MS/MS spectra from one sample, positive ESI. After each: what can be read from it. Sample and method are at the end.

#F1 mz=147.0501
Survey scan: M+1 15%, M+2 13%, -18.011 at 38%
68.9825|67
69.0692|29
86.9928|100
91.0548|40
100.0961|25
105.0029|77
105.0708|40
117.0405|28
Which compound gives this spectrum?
Likely magnesium adduct ion: MgC4H11O4+. RT 3.7 min. Collision energy 40.

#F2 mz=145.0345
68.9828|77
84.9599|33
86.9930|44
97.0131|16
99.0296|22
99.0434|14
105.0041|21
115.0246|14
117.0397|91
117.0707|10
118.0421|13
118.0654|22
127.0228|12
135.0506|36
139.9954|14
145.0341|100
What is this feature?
Likely magnesium adduct ion: MgC4H9O4+. The spectrum may be mixed. RT 3.7 min. Collision energy 40.

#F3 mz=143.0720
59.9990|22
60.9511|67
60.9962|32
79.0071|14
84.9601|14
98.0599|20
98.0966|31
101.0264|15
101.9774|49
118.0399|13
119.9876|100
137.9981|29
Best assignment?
Formula: undetermined. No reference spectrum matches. The spectrum may be mixed. RT 3.8 min. Collision energy 40.

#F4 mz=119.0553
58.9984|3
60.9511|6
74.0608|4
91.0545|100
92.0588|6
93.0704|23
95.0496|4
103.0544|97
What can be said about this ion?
Formula: undetermined. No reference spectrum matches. The spectrum may be mixed. RT 3.8 min. Collision energy 40.

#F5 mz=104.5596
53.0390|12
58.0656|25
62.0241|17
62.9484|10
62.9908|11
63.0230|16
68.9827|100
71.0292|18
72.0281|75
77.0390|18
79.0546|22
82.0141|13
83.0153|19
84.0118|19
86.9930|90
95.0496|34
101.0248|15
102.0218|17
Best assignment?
Formula: undetermined. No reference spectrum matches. The spectrum may be mixed. RT 3.8 min. Collision energy 40.

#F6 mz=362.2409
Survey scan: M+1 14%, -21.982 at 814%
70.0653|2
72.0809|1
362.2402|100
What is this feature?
[M+Na]+ of C18H33N3O3, probably O=C1CCCCCNC(=O)CCCCCNC(=O)CCCCCN1. Likely class: Lactams. Another ion of the same compound would help confirm this. RT 3.8 min. Collision energy 40.
Peaks:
- m/z 70.0653 C4H8N+
- m/z 72.0809 C4H10N+
- m/z 362.2402 precursor

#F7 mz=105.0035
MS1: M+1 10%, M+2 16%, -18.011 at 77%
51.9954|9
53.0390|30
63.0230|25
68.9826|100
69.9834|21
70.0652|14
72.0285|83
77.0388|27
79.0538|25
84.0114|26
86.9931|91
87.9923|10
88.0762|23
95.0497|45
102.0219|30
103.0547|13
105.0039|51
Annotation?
Neutral losses: H2O to 86.9931, 2 H2O to 68.9826. Formula: undetermined. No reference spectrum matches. RT 3.8 min. Collision energy 40.

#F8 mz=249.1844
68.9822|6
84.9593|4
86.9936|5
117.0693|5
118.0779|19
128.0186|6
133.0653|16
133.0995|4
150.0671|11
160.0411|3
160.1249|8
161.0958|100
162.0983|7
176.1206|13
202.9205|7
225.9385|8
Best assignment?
Likely formula C16H24O2 ([M+H]+, ion C16H25O2+). RT 3.8 min. Collision energy 40.
Peaks:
- m/z 117.0693 C9H9+ (C7H16O2 lost)
- m/z 118.0779 C9H10+•
- m/z 133.0653 C9H9O+ (C7H16O lost)
- m/z 150.0671 C9H10O2+•
- m/z 161.0958 C11H13O+ (C5H12O lost)
- m/z 176.1206 C12H16O+•

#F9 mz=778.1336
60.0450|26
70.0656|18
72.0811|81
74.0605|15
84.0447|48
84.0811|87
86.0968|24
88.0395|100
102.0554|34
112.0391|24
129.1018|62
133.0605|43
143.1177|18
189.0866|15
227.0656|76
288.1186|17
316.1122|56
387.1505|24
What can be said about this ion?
Low-mass fragments fit 143.1177 C7H15N2O+, 112.0391 C5H6NO2+, 102.0554 C4H8NO2+, 88.0395 C3H6NO2+, 86.0968 C5H12N+, 84.0811 C5H10N+, 84.0447 C4H6NO+, 74.0605 C3H8NO+, 72.0811 C4H10N+, 70.0656 C4H8N+. Formula: undetermined. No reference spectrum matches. The spectrum may be mixed. RT 3.9 min. Collision energy 40.

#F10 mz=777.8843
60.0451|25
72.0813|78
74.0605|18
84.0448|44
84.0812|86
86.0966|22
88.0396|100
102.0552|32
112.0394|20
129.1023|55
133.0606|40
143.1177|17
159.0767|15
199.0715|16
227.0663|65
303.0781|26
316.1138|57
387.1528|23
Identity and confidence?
Low-mass fragments fit 159.0767 C6H11N2O3+, 143.1177 C7H15N2O+, 129.1023 C6H13N2O+, 112.0394 C5H6NO2+, 102.0552 C4H8NO2+, 88.0396 C3H6NO2+, 86.0966 C5H12N+, 84.0812 C5H10N+, 84.0448 C4H6NO+, 74.0605 C3H8NO+, 72.0813 C4H10N+. Formula: undetermined. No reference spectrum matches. The spectrum may be mixed. RT 3.9 min. Collision energy 40.

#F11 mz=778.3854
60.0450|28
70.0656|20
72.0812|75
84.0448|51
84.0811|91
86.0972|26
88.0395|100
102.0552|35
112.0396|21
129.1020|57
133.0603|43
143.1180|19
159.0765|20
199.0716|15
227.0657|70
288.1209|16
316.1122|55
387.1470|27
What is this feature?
Low-mass fragments fit 159.0765 C6H11N2O3+, 143.1180 C7H15N2O+, 129.1020 C6H13N2O+, 112.0396 C5H6NO2+, 102.0552 C4H8NO2+, 88.0395 C3H6NO2+, 84.0811 C5H10N+, 84.0448 C4H6NO+, 72.0812 C4H10N+, 70.0656 C4H8N+, 60.0450 C2H6NO+. Formula: undetermined. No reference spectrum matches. The spectrum may be mixed. RT 3.9 min. Collision energy 40.

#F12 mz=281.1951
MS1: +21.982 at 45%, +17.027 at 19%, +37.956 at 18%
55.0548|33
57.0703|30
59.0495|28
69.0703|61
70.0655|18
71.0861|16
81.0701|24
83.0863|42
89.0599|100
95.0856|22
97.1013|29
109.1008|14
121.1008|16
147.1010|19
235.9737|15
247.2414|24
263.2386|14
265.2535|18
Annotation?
Low-mass fragments fit 97.1013 C7H13+, 95.0856 C7H11+, 89.0599 C4H9O2+, 81.0701 C6H9+, 71.0861 C5H11+, 70.0655 C4H8N+, 69.0703 C5H9+, 59.0495 C3H7O+, 57.0703 C4H9+. Formula: undetermined. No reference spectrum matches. RT 3.9 min. Collision energy 40.

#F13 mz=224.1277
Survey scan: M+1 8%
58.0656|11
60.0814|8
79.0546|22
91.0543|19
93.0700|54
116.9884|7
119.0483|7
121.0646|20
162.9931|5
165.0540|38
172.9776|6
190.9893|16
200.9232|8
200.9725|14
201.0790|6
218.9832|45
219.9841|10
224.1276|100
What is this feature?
Best ion formula, uncertain: C12H18NO3+. RT 3.9 min. Collision energy 40.
Peaks:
- m/z 58.0656 C3H8N+ (C9H10O3 lost)
- m/z 60.0814 C3H10N+ (C9H8O3 lost)
- m/z 79.0546 C6H7+ (C6H11NO3 lost)
- m/z 91.0543 C7H7+ (C5H11NO3 lost)
- m/z 93.0700 C7H9+ (C5H9NO3 lost)
- m/z 119.0483 C8H7O+ (C4H11NO2 lost)
- m/z 121.0646 C8H9O+ (C4H9NO2 lost)
- m/z 165.0540 C9H9O3+ (C3H9N lost)
- m/z 224.1276 precursor

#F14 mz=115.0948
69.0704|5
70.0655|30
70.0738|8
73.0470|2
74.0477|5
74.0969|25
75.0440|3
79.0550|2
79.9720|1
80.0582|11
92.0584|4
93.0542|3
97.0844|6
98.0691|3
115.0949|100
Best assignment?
Neutral losses: H2O to 97.0844, H2O + NH3 to 80.0582, CH3NO to 70.0738. Formula: undetermined. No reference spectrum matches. RT 3.9 min. Collision energy 40.

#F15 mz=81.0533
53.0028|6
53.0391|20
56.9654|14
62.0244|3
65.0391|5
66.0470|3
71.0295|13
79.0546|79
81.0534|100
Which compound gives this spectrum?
Formula: undetermined. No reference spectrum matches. The spectrum may be mixed. RT 3.9 min. Collision energy 40.

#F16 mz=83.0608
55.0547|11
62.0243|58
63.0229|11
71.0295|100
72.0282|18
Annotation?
Low-mass fragments fit 55.0547 C4H7+. Formula: undetermined. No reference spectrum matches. The spectrum may be mixed. RT 3.9 min. Collision energy 40.

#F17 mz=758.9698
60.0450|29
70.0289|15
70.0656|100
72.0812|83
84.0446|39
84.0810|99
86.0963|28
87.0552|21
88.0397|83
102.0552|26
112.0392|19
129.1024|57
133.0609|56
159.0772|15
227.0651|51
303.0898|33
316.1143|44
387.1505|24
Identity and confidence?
Low-mass fragments fit 129.1024 C6H13N2O+, 112.0392 C5H6NO2+, 102.0552 C4H8NO2+, 88.0397 C3H6NO2+, 87.0552 C3H7N2O+, 86.0963 C5H12N+, 84.0810 C5H10N+, 84.0446 C4H6NO+, 72.0812 C4H10N+, 70.0656 C4H8N+, 70.0289 C3H4NO+. Formula: undetermined. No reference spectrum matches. The spectrum may be mixed. RT 3.9 min. Collision energy 40.

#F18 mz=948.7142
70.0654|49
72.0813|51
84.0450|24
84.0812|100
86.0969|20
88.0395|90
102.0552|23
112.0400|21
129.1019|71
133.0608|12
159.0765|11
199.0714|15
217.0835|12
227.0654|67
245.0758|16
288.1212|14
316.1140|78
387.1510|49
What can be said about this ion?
Low-mass fragments fit 159.0765 C6H11N2O3+, 129.1019 C6H13N2O+, 102.0552 C4H8NO2+, 88.0395 C3H6NO2+, 86.0969 C5H12N+, 84.0812 C5H10N+, 72.0813 C4H10N+, 70.0654 C4H8N+. Formula: undetermined. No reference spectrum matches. The spectrum may be mixed. RT 3.9 min. Collision energy 40.

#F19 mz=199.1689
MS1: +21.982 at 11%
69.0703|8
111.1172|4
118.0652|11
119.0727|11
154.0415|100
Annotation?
Low-mass fragments fit 69.0703 C5H9+. Formula: undetermined. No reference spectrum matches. RT 4.0 min. Collision energy 40.

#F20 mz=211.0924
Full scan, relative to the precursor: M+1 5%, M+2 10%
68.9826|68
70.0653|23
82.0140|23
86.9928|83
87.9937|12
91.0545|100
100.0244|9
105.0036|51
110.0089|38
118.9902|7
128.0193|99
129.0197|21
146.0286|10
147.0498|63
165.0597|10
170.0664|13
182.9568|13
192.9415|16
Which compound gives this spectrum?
Formula: undetermined. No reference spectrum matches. RT 4.0 min. Collision energy 40.

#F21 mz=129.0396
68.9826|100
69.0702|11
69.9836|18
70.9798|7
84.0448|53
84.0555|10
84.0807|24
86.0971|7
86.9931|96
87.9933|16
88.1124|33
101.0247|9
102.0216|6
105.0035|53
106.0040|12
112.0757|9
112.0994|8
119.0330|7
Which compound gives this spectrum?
Likely magnesium adduct ion: MgC4H9O3+. The spectrum may be mixed. RT 4.0 min. Collision energy 40.

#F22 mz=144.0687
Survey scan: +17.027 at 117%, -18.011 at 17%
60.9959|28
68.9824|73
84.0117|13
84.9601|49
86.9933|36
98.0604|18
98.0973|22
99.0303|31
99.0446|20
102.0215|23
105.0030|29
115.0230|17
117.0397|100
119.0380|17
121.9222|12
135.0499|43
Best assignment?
Neutral losses: C3H6 to 102.0215. Formula: undetermined. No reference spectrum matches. RT 4.1 min. Collision energy 40.

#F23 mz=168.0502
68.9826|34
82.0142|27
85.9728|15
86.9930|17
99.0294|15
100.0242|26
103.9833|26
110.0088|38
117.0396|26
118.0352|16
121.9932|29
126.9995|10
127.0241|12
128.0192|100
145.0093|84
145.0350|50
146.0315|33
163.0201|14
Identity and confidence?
Likely magnesium adduct ion: MgC6H10NO3+. RT 4.1 min. Collision energy 40.

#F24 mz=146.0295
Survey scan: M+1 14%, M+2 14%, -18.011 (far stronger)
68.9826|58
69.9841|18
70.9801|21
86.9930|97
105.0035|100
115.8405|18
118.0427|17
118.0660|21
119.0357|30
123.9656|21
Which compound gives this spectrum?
Likely magnesium adduct ion: MgC3H8NO4+. RT 4.1 min. Collision energy 40.

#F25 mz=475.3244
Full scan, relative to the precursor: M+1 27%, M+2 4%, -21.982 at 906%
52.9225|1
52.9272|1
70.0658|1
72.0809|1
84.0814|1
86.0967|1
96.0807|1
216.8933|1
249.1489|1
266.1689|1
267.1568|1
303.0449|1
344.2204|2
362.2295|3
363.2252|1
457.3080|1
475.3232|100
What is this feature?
[M+Na]+ of C24H44N4O4, probably O=C1CCCCCNC(=O)CCCCCNC(=O)CCCCCNC(=O)CCCCCN1. Likely class: Lactams. Another ion of the same compound would help confirm this. RT 4.1 min. Collision energy 40.
Peaks:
- m/z 70.0658 C4H8N+
- m/z 72.0809 C4H10N+
- m/z 84.0814 C5H10N+
- m/z 86.0967 C5H12N+
- m/z 96.0807 C6H10N+
- m/z 249.1489 C15H21O3+
- m/z 267.1568 C13H24NaO4+
- m/z 344.2204 C19H31NNaO3+ (C5H13N3O lost)
- m/z 362.2295 C19H33NNaO4+ (C5H11N3 lost)
- m/z 363.2252 C18H32N2NaO4+ (C6H12N2 lost)
- m/z 475.3232 precursor

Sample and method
Organism: Homo sapiens
Instrument: Thermo Q Exactive HF-X Orbitrap
Run details: genotype: non-targeting control shRNA; material: gastric cancer cells; method: positive ion mode; strain: SNU-668 Erastin-resistant; sample source: NC2; treatment: Control
Title: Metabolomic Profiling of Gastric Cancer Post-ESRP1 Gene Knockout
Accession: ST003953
